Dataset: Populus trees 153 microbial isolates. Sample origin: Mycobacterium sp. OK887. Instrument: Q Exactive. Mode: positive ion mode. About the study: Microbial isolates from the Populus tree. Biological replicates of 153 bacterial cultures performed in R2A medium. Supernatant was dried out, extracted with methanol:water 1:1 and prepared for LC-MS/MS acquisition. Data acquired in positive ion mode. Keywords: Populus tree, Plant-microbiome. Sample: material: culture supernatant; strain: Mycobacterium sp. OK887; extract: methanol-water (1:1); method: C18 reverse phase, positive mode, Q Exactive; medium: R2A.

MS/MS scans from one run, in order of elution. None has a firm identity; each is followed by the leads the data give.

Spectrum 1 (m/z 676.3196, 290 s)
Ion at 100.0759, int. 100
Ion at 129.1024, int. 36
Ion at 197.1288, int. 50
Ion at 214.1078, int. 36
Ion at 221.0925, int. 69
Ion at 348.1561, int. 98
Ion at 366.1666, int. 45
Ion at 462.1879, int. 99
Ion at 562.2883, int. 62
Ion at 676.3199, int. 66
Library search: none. No formula scored well. Low-mass fragments fit 100.0759 C5H10NO+.

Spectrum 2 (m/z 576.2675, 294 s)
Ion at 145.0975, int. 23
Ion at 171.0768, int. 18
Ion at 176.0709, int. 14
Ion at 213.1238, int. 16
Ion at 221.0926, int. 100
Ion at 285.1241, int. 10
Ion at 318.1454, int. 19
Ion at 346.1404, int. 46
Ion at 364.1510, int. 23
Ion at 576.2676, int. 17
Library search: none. No formula scored well. Low-mass fragments fit 171.0768 C7H11N2O3+, 145.0975 C6H13N2O2+.

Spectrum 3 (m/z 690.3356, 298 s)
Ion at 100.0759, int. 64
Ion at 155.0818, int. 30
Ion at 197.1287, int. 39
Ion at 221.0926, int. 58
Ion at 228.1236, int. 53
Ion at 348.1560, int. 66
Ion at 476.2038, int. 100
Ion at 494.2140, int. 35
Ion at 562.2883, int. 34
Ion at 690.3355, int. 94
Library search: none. Ranked ion formulas (unconfirmed): C33H48N5O11+ (score 0.23, explains 100%). Low-mass fragments fit 155.0818 C7H11N2O2+, 100.0759 C5H10NO+.

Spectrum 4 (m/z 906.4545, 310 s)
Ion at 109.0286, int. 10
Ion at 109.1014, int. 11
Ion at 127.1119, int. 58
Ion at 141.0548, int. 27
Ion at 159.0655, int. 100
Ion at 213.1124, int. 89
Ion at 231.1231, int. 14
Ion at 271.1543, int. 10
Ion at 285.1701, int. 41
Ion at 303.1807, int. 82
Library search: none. No formula scored well. Low-mass fragments fit 159.0655 C7H11O4+, 141.0548 C7H9O3+, 127.1119 C8H15O+, 109.1014 C8H13+, 109.0286 C6H5O2+.

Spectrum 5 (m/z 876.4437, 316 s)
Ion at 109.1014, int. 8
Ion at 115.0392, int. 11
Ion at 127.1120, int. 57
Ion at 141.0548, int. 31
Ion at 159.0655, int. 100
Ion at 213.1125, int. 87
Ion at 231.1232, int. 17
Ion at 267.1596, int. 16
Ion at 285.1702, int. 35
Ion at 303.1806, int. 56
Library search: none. No formula scored well. Low-mass fragments fit 159.0655 C7H11O4+, 141.0548 C7H9O3+, 127.1120 C8H15O+, 115.0392 C5H7O3+, 109.1014 C8H13+.

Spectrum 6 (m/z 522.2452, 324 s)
Ion at 100.0758, int. 41 C5H10NO+
Ion at 128.0708, int. 14 C6H10NO2+
Ion at 162.0553, int. 16 C9H8NO2+
Ion at 207.0768, int. 13 C10H11N2O3+
Ion at 208.0608, int. 39 C10H10NO4+
Ion at 334.1403, int. 34 C16H20N3O5+ loss of C9H16O4
Ion at 352.1510, int. 100 C16H22N3O6+ loss of C9H14O3
Ion at 353.1545, int. 14
Ion at 490.2193, int. 12 C24H32N3O8+ loss of CH4O
Ion at 522.2454, int. 86 C25H36N3O9+ precursor
Likely formula C25H35N3O9 ([M+H]+, ion C25H36N3O9+). Class: Carboxylic acids and derivatives. Estimated probability 0.85.
Possible structures for C25H35N3O9 [M+H]+ (probability): COC(=O)CCCCCCC(=O)N(O)CCCCC(NC(=O)C1COC(c2ccccc2O)=N1)C(=O)O (in silico) (0.10); other (0.90)

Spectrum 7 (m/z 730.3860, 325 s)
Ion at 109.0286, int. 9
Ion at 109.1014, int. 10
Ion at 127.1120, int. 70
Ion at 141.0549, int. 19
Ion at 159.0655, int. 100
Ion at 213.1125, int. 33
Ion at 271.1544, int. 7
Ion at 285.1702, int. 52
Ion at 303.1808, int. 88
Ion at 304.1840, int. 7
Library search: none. No formula scored well. Low-mass fragments fit 159.0655 C7H11O4+, 141.0549 C7H9O3+, 127.1120 C8H15O+, 109.1014 C8H13+, 109.0286 C6H5O2+.

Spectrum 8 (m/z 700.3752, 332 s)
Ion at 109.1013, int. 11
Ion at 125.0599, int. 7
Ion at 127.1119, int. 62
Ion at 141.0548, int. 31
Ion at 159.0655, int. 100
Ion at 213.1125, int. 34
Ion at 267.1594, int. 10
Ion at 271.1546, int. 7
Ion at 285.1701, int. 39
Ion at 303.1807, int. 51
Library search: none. No formula scored well. Low-mass fragments fit 159.0655 C7H11O4+, 141.0548 C7H9O3+, 127.1119 C8H15O+, 125.0599 C7H9O2+, 109.1013 C8H13+.

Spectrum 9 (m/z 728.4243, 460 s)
Ion at 100.0759, int. 43 C5H10NO+
Ion at 129.1024, int. 29
Ion at 155.0818, int. 29 C7H11N2O2+
Ion at 197.1287, int. 34 C10H17N2O2+
Ion at 280.2276, int. 57 C17H30NO2+
Ion at 334.1404, int. 100 C16H20N3O5+
Ion at 514.2919, int. 38 C28H40N3O6+
Ion at 532.3024, int. 37 C28H42N3O7+ loss of C10H16N2O2
Ion at 548.2722, int. 29 C26H38N5O8+ loss of C12H20O
Ion at 728.4240, int. 46 C38H58N5O9+ precursor
Ion formula probably C38H58N5O9+. Estimated probability 0.51.

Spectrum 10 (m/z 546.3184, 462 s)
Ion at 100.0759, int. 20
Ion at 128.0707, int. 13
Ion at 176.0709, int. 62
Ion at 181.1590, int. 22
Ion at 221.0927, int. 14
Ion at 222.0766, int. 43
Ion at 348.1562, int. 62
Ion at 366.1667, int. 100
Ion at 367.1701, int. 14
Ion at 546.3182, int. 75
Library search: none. Ranked ion formulas (unconfirmed): C29H44N3O7+ (score 0.32, explains 92%). Low-mass fragments fit 128.0707 C6H10NO2+, 100.0759 C5H10NO+.

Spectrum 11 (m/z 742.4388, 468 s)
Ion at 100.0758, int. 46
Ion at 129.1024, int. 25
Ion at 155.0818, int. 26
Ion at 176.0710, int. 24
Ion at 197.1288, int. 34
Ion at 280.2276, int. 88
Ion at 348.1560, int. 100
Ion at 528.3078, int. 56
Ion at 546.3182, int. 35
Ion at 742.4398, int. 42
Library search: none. Ranked ion formulas (unconfirmed): C39H60N5O9+ (score 0.09, explains 97%). Low-mass fragments fit 155.0818 C7H11N2O2+, 100.0758 C5H10NO+.

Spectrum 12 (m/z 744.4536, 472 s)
Ion at 100.0759, int. 100 C5H10NO+
Ion at 129.1024, int. 30
Ion at 197.1288, int. 33 C10H17N2O2+
Ion at 221.0925, int. 53 C11H13N2O3+
Ion at 282.2436, int. 36 C17H32NO2+
Ion at 348.1562, int. 85 C17H22N3O5+
Ion at 530.3233, int. 54 C29H44N3O6+
Ion at 548.3334, int. 36 C29H46N3O7+ loss of C10H16N2O2
Ion at 603.5355, int. 33
Ion at 744.4550, int. 41 C39H62N5O9+ precursor
Likely formula C39H61N5O9 ([M+H]+, ion C39H62N5O9+). Estimated probability 0.77.
Possible structures for C39H61N5O9 [M+H]+ (probability): CCCCCCCCCCCC(=O)N(O)CCCCC(NC(=O)C1(C)COC(c2ccccc2O)=N1)C(=O)OC(C)CC(=O)NC1CCCCNC1=O (in silico) (0.10); other (0.90)

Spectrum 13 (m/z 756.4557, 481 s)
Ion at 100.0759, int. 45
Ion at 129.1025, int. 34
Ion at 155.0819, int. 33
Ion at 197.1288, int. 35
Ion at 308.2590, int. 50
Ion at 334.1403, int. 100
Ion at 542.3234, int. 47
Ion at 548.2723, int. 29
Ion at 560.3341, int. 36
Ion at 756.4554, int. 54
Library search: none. No formula scored well. Low-mass fragments fit 155.0819 C7H11N2O2+, 100.0759 C5H10NO+.

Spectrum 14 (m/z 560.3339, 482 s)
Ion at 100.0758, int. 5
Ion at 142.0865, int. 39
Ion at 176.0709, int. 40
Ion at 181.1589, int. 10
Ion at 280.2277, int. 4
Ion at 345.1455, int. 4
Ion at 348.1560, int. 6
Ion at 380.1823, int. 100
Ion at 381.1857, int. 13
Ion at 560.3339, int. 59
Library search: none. Ranked ion formulas (unconfirmed): C30H46N3O7+ (score 0.37, explains 94%). Low-mass fragments fit 142.0865 C7H12NO2+.

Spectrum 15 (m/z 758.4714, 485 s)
Ion at 100.0758, int. 100 C5H10NO+
Ion at 129.1024, int. 35
Ion at 155.0817, int. 34 C7H11N2O2+
Ion at 197.1288, int. 36 C10H17N2O2+
Ion at 207.0767, int. 47 C10H11N2O3+
Ion at 334.1404, int. 75 C16H20N3O5+
Ion at 544.3389, int. 47 C30H46N3O6+
Ion at 548.2718, int. 35 C26H38N5O8+
Ion at 562.3491, int. 36 C30H48N3O7+ loss of C10H16N2O2
Ion at 758.4706, int. 49 C40H64N5O9+ precursor
Ion formula probably C40H64N5O9+. Estimated probability 0.56.

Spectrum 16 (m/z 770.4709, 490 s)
Ion at 100.0759, int. 55 C5H10NO+
Ion at 129.1025, int. 29
Ion at 155.0818, int. 27 C7H11N2O2+
Ion at 197.1288, int. 34 C10H17N2O2+
Ion at 221.0926, int. 28 C11H13N2O3+
Ion at 308.2590, int. 85 C19H34NO2+
Ion at 348.1561, int. 100 C17H22N3O5+
Ion at 556.3393, int. 55 C31H46N3O6+
Ion at 574.3498, int. 38 C31H48N3O7+ loss of C10H16N2O2
Ion at 770.4713, int. 40 C41H64N5O9+ precursor
Ion formula probably C41H64N5O9+. Estimated probability 0.54.
Possible structures for C41H63N5O9 [M+H]+ (probability): CCCCCCCCCCCC=CC(=O)N(O)CCCCC(NC(=O)C1(C)COC(c2ccccc2O)=N1)C(=O)OC(C)CC(=O)NC1CCCCNC1=O (in silico) (0.10); CCCCCCCCCCCC=CC(=O)N(O)CCCCC(NC(=O)C1N=C(c2ccccc2O)OC1C)C(=O)OC(C)CC(=O)NC1CCCCNC1=O (in silico) (0.03); other (0.87)

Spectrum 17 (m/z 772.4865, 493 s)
Ion at 100.0758, int. 100 C5H10NO+
Ion at 155.0817, int. 24 C7H11N2O2+
Ion at 197.1287, int. 33 C10H17N2O2+
Ion at 221.0925, int. 51 C11H13N2O3+
Ion at 310.2745, int. 34 C19H36NO2+
Ion at 348.1559, int. 77 C17H22N3O5+
Ion at 558.3548, int. 49 C31H48N3O6+
Ion at 562.2878, int. 26 C27H40N5O8+
Ion at 576.3652, int. 36 C31H50N3O7+ loss of C10H16N2O2
Ion at 772.4863, int. 42 C41H66N5O9+ precursor
Ion formula probably C41H66N5O9+. Estimated probability 0.68.
Possible structures for C41H65N5O9 [M+H]+ (probability): CCCCCCCCCCCCCC(=O)N(O)CCCCC(NC(=O)C1(C)COC(c2ccccc2O)=N1)C(=O)OC(C)CC(=O)NC1CCCCNC1=O (in silico) (0.14); other (0.86)

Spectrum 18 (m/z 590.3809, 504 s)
Ion at 100.0758, int. 7 C5H10NO+
Ion at 142.0866, int. 24 C7H12NO2+
Ion at 176.0709, int. 25 C10H10NO2+
Ion at 192.0656, int. 4
Ion at 221.0923, int. 4
Ion at 345.1453, int. 3
Ion at 348.1554, int. 4 C17H22N3O5+
Ion at 380.1823, int. 100 C18H26N3O6+
Ion at 381.1855, int. 15
Ion at 590.3809, int. 56 C32H52N3O7+ precursor
Tentatively CCCCCCCCCCCCCC(=O)N(O)CCCCC(NC(=O)C1(C)COC(c2ccccc2O)=N1)C(=O)OC or a related isomer (C32H51N3O7, [M+H]+). Estimated probability 0.50.
Possible structures for C32H51N3O7 [M+H]+ (probability): CCCCCCCCCCCCCC(=O)N(O)CCCCC(NC(=O)C1(C)COC(c2ccccc2O)=N1)C(=O)OC (0.12); other (0.88)

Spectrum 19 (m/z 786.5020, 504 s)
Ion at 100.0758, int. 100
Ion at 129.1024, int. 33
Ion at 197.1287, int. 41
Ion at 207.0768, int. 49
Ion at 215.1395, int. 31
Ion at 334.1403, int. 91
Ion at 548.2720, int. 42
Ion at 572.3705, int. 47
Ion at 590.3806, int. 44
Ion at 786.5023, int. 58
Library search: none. No formula scored well. Low-mass fragments fit 100.0758 C5H10NO+.

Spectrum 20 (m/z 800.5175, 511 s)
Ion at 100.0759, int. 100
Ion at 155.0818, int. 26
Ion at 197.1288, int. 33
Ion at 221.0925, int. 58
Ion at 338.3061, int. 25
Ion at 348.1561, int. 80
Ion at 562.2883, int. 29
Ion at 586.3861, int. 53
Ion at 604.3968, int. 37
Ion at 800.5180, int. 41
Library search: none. No formula scored well. Low-mass fragments fit 155.0818 C7H11N2O2+, 100.0759 C5H10NO+.
